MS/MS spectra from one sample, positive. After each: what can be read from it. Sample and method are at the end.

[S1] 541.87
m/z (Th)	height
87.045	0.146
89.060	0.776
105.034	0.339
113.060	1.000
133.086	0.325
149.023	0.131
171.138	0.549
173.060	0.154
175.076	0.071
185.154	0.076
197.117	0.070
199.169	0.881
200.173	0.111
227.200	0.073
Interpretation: Fragments with one fitting formula: 113.060 C6H9O2+, 89.060 C4H9O2+, 87.045 C4H7O2+. Possible markers: 89.060 (polyethylene glycol unit). Retention 20.7 min.

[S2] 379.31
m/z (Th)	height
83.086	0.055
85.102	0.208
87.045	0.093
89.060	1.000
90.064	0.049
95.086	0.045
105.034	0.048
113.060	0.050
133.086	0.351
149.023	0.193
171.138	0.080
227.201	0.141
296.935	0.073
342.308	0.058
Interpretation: Fragments with one fitting formula: 113.060 C6H9O2+, 89.060 C4H9O2+, 87.045 C4H7O2+, 85.102 C6H13+, 83.086 C6H11+. Possible markers: 89.060 (polyethylene glycol unit). Retention 20.7 min.

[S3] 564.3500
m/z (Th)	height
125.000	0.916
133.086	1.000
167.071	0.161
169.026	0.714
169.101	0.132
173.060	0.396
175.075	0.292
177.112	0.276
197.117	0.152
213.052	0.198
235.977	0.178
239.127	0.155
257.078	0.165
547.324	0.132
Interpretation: Unknown. Retention 20.7 min.

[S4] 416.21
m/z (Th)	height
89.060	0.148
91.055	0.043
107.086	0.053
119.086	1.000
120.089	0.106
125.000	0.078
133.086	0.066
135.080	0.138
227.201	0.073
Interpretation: Fragments with one fitting formula: 119.086 C9H11+, 107.086 C8H11+, 89.060 C4H9O2+. Retention 20.7 min.

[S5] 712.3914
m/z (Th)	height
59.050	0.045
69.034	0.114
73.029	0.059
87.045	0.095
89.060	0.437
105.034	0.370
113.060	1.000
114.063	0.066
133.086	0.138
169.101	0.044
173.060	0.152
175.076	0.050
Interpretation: Fragments with one fitting formula: 113.060 C6H9O2+, 89.060 C4H9O2+, 87.045 C4H7O2+, 73.029 C3H5O2+, 69.034 C4H5O+. Possible markers: 89.060 (polyethylene glycol unit). Retention 20.7 min.

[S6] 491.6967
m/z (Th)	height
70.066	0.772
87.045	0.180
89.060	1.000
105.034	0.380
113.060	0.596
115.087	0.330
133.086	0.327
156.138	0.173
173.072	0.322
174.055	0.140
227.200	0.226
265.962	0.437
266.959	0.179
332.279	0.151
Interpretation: Fragments with one fitting formula: 115.087 C5H11N2O+, 113.060 C6H9O2+, 89.060 C4H9O2+, 87.045 C4H7O2+, 70.066 C4H8N+. Possible markers: 89.060 (polyethylene glycol unit), 70.066 (proline immonium). Retention 20.8 min.

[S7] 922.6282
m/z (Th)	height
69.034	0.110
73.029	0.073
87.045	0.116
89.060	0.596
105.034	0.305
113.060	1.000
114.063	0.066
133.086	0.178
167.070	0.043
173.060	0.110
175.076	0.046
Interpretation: Fragments with one fitting formula: 113.060 C6H9O2+, 89.060 C4H9O2+, 87.045 C4H7O2+, 73.029 C3H5O2+, 69.034 C4H5O+. Possible markers: 89.060 (polyethylene glycol unit). Retention 20.8 min.

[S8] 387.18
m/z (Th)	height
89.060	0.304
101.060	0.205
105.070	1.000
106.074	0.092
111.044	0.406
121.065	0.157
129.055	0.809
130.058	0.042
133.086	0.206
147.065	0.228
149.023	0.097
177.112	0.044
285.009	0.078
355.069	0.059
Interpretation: Fragments with one fitting formula: 121.065 C8H9O+, 111.044 C6H7O2+, 105.070 C8H9+, 101.060 C5H9O2+, 89.060 C4H9O2+. Possible markers: 89.060 (polyethylene glycol unit). Retention 20.8 min.

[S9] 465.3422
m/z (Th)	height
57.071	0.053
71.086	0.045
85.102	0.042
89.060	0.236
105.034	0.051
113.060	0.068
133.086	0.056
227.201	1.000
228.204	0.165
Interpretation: Fragments with one fitting formula: 113.060 C6H9O2+, 89.060 C4H9O2+, 57.071 C4H9+. Possible markers: 89.060 (polyethylene glycol unit). Retention 20.8 min.

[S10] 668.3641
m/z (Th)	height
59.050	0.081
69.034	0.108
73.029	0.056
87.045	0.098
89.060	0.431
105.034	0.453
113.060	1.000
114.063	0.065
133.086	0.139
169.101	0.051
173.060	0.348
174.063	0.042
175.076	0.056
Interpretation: Fragments with one fitting formula: 113.060 C6H9O2+, 89.060 C4H9O2+, 87.045 C4H7O2+, 73.029 C3H5O2+, 69.034 C4H5O+, 59.050 C3H7O+. Possible markers: 89.060 (polyethylene glycol unit). Retention 20.8 min.

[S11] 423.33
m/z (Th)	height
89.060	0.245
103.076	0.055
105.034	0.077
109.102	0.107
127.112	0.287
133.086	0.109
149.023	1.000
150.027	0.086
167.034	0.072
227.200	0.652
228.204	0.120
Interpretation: Fragments with one fitting formula: 109.102 C8H13+, 103.076 C5H11O2+, 89.060 C4H9O2+. Possible markers: 89.060 (polyethylene glycol unit). Retention 20.8 min.

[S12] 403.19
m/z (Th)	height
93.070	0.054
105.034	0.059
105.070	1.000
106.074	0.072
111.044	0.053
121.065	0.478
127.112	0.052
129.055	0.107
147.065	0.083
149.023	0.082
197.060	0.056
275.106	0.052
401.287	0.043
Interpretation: Fragments with one fitting formula: 121.065 C8H9O+, 111.044 C6H7O2+, 105.070 C8H9+, 93.070 C7H9+. Retention 20.8 min.

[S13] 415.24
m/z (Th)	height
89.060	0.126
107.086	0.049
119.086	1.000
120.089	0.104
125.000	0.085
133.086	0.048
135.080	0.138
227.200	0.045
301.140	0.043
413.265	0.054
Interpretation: Fragments with one fitting formula: 119.086 C9H11+, 89.060 C4H9O2+. Retention 20.8 min.

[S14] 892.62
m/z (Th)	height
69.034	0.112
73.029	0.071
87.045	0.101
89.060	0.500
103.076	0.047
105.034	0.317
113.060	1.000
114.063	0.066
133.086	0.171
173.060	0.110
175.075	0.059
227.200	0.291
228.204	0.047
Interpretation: Fragments with one fitting formula: 113.060 C6H9O2+, 89.060 C4H9O2+, 87.045 C4H7O2+, 73.029 C3H5O2+, 69.034 C4H5O+. Possible markers: 89.060 (polyethylene glycol unit). Retention 20.8 min.

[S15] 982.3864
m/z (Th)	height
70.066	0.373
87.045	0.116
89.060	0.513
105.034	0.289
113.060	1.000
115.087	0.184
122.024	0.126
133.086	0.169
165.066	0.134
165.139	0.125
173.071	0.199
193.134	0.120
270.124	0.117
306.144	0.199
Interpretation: Fragments with one fitting formula: 115.087 C5H11N2O+, 113.060 C6H9O2+, 89.060 C4H9O2+, 87.045 C4H7O2+, 70.066 C4H8N+. Possible markers: 89.060 (polyethylene glycol unit), 70.066 (proline immonium). Retention 20.9 min.

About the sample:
Organism: Theonella swinhoei
Instrument: Q Exactive
Study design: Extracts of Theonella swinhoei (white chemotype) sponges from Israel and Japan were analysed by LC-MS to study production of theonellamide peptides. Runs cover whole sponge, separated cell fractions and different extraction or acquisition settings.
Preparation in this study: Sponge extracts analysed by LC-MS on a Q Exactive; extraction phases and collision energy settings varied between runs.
Project: Theonella swinhoei (white chemotype)
